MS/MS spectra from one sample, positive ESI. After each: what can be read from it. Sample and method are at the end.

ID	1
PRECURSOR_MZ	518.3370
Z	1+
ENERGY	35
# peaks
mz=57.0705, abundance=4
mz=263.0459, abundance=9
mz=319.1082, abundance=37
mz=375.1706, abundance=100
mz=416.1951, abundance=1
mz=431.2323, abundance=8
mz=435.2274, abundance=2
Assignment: Candidate ion formulas, none certain: C30H49NO4P+ (91% of fragment height). Top candidate: [M+H]+ of C30H48NO4P. Assuming C30H49NO4P+: fragments: 431.2323 C25H36O4P+, 375.1706 C21H28O4P+, 319.1082 C17H20O4P+, 263.0459 C13H12O4P+, 57.0705 C4H9+. Elutes at 1.4 min.

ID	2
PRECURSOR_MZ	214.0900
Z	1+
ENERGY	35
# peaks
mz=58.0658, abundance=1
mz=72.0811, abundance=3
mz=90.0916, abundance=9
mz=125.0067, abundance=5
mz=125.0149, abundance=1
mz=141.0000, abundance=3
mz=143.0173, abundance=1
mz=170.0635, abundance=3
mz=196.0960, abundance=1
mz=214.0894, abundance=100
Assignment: Fragments with one fitting formula: 90.0916 C4H12NO+, 72.0811 C4H10N+, 58.0658 C3H8N+. Elutes at 2.7 min.

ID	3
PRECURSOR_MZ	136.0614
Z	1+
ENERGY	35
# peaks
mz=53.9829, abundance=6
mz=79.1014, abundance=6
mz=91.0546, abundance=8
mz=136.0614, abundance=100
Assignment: Best ion formula, uncertain: C5H6N5+. The spectrum may be mixed. Elutes at 12.9 min.

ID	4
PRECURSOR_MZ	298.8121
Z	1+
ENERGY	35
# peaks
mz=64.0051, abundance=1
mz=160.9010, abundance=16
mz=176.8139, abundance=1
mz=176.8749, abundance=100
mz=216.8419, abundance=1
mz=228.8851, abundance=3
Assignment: Reads as inorganic or metal-containing ion. Confidence 0.80. Elutes at 19.0 min.

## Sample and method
Source: Mus musculus
Instrument: Thermo Q Exactive Orbitrap
Preparation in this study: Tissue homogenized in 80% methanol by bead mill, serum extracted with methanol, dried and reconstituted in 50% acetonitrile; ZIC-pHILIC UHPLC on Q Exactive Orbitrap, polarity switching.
This injection: genotype: Akita diabetic dam; treatment: 13C-glucose infusion of dam for 3 hours; health: diabetic pregnancy (hyperglycemic); time: embryonic day 18; material: fetal brain
Study: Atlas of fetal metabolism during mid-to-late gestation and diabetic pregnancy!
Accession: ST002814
